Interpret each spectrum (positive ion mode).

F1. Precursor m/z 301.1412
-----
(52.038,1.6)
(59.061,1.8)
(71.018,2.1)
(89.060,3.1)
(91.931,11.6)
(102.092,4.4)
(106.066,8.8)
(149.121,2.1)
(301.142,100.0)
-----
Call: Low-mass fragments fit 106.066 C7H8N+, 89.060 C4H9O2+, 59.061 C2H7N2+. Commonly read as 89.060 (polyethylene glycol unit), though other structures fit. It comes off at 10.0 min.

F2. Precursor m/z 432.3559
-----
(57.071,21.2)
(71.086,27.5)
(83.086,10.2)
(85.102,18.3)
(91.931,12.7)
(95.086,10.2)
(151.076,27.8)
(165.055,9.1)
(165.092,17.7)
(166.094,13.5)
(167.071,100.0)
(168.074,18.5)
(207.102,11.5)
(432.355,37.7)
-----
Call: Low-mass fragments fit 95.086 C7H11+, 85.102 C6H13+, 83.086 C6H11+, 71.086 C5H11+, 57.071 C4H9+. It comes off at 10.0 min.

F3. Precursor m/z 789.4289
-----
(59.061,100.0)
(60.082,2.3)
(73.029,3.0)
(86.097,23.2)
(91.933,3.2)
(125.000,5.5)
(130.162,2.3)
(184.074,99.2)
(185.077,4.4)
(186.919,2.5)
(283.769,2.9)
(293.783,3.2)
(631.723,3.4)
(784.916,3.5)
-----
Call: Low-mass fragments fit 86.097 C5H12N+, 59.061 C2H7N2+. It comes off at 10.0 min.

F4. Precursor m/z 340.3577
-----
(51.915,1.3)
(57.071,4.1) [C4H9+]
(59.061,1.7)
(60.914,1.5)
(67.055,1.7) [C5H7+]
(80.023,1.4)
(88.077,12.4) [C4H10NO+]
(91.930,11.0)
(243.961,2.0)
(284.334,2.3) [C19H42N+ (loss of C3H4O)]
(340.358,100.0) [precursor]
-----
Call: Ion C22H46NO+, likely [M+H]+ of C22H45NO; structure open. (p = 0.85). It comes off at 10.0 min.
Ranked candidates for C22H45NO [M+H]+: 0.06 Docosanamide, CCCCCCCCCCCCCCCCCCCCCC(N)=O; 0.04 N-octadecylbutanamide, CCCCCCCCCCCCCCCCCCNC(=O)CCC; 0.90 not listed

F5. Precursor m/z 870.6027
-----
(86.097,19.2) [C5H12N+]
(91.932,10.7)
(125.000,11.3) [C2H6O4P+]
(184.074,100.0)
(870.592,6.2)
-----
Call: Tentative composition C51H85NO8P+. This scan alone may not settle the call. (p = 0.71). It comes off at 10.0 min.

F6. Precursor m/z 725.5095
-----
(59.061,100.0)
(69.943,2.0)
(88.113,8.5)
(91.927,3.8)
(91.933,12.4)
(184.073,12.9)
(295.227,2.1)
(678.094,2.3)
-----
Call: Low-mass fragments fit 88.113 C5H14N+, 59.061 C2H7N2+. It comes off at 10.0 min.

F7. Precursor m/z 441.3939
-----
(57.071,34.8) [C4H9+]
(59.061,100.0)
(71.086,39.1) [C5H11+]
(85.102,12.4) [C6H13+]
(88.113,7.2)
(91.931,10.7)
(101.060,43.7) [C5H9O2+]
(111.045,33.3) [C6H7O2+]
(129.055,46.0) [C6H9O3+]
(147.066,28.5) [C6H11O4+]
(162.102,5.1)
(311.261,7.3) [C19H35O3+ (loss of C8H18O)]
(436.742,5.7)
-----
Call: Ion C27H53O4+, likely [M+H]+ of C27H52O4; structure open. (p = 0.90). It comes off at 10.1 min.
Ranked candidates for C27H52O4 [M+H]+: 0.14 CCCCCCCCCCCCCOC(=O)CCCCC(=O)OCCCCCCCC (in silico); 0.86 not listed

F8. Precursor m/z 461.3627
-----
(57.071,32.7) [C4H9+]
(59.061,100.0)
(71.086,49.5) [C5H11+]
(85.102,55.4) [C6H13+]
(91.930,5.6)
(99.117,4.9) [C7H15+]
(113.116,3.6)
(116.980,3.9)
(140.983,3.3)
(149.023,42.0) [C8H5O3+]
(154.817,3.3)
(432.288,4.1)
-----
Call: Composition C29H49O4+; not identified further. (p = 1.00). It comes off at 10.1 min.

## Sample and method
Source: Homo sapiens
Instrument: Q-Exactive
Study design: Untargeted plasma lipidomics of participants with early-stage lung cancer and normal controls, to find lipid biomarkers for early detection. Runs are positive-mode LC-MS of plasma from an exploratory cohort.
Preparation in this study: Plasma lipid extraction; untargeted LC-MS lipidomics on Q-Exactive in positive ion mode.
Method: positive mode LC-MS, Q-Exactive
Material: plasma
Clinical group: early-stage lung cancer
Title: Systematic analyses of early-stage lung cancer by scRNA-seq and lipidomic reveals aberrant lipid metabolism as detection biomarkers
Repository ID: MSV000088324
